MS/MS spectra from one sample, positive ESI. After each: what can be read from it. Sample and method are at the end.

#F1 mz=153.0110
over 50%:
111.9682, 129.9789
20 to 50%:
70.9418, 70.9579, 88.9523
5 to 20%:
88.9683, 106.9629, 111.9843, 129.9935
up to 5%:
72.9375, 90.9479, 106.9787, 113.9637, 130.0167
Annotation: Reads as inorganic or metal-containing ion. Confidence 0.80. Eluted at 18.2 min.

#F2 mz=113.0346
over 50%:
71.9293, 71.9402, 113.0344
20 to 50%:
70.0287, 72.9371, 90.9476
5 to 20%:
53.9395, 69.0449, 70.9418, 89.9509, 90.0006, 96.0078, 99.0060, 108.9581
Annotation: Likely formula C4H4N2O2 ([M+H]+, ion C4H5N2O2+). Much of the strong signal is not assigned to this ion. Eluted at 18.3 min.

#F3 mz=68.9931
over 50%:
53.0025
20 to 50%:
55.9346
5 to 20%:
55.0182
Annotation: Reads as inorganic or metal-containing ion. A better scan would help confirm this. Confidence 0.78. Eluted at 18.2 min.

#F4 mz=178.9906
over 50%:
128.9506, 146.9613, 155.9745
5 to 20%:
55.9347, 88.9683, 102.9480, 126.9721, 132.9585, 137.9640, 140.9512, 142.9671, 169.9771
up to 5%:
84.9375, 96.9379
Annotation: Reads as inorganic or metal-containing ion. Confidence 0.80. Eluted at 18.3 min.

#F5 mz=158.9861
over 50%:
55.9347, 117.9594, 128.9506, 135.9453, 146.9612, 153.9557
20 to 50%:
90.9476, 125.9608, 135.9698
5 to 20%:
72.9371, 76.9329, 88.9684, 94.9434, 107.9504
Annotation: Reads as inorganic or metal-containing ion. Confidence 0.80. Eluted at 18.3 min.

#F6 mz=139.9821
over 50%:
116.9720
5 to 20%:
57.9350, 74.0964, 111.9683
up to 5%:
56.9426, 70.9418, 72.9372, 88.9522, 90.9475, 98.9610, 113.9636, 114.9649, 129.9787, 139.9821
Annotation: Reads as inorganic or metal-containing ion. Confidence 0.80. Eluted at 18.2 min.

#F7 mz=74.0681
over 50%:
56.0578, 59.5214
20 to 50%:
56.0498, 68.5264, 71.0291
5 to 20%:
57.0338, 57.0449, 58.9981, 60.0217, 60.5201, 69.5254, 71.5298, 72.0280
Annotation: Ion formula C4H9O+; adduct and structure open. The selected precursor is its M+1 isotope peak. Eluted at 18.2 min.

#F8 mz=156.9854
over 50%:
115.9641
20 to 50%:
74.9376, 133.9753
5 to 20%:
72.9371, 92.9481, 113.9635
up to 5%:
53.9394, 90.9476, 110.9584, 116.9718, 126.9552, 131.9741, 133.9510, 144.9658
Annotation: Reads as inorganic or metal-containing ion. Confidence 0.80. Eluted at 18.2 min.

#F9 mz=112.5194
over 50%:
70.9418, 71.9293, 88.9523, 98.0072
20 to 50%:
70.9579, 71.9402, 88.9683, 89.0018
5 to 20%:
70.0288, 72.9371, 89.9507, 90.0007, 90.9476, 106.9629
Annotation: Not annotated. Eluted at 18.2 min.

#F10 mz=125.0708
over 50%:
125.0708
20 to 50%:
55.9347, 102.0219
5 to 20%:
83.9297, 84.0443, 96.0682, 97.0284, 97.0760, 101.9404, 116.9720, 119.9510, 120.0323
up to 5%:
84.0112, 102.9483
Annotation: Ion formula C6H9N2O+; adduct and structure open. Eluted at 18.2 min.

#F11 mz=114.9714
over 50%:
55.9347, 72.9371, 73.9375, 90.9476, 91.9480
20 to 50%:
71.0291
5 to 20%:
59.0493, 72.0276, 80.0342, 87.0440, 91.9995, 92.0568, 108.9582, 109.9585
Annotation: Reads as inorganic or metal-containing ion. Confidence 0.80. Eluted at 18.4 min.

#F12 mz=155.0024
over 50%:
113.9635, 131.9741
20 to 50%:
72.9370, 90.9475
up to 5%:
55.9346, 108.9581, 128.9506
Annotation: Reads as inorganic or metal-containing ion. Confidence 0.80. Eluted at 18.4 min.

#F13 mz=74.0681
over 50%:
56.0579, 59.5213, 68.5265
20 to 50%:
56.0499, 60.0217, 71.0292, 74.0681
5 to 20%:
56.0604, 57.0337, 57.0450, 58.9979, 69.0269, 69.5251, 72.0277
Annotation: Ion formula C4H9O+; adduct and structure open. The selected precursor is its M+1 isotope peak. Eluted at 18.4 min.

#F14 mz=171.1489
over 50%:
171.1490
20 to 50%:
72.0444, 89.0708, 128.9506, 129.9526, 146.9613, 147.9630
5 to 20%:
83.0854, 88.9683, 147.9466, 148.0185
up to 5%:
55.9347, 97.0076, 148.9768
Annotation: Tentatively 3-Cyclohexyl-1,1-dimethylurea, CN(C)C(=O)NC1CCCCC1 or a related isomer (C9H18N2O, [M+H]+). Eluted at 18.2 min.

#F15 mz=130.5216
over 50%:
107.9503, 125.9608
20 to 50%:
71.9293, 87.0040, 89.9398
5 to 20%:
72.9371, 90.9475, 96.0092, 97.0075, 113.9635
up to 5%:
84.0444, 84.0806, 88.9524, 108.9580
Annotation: Reads as inorganic or metal-containing ion. Confidence 0.80. Eluted at 18.4 min.

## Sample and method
Source: Homo sapiens
Material: breast milk
Method: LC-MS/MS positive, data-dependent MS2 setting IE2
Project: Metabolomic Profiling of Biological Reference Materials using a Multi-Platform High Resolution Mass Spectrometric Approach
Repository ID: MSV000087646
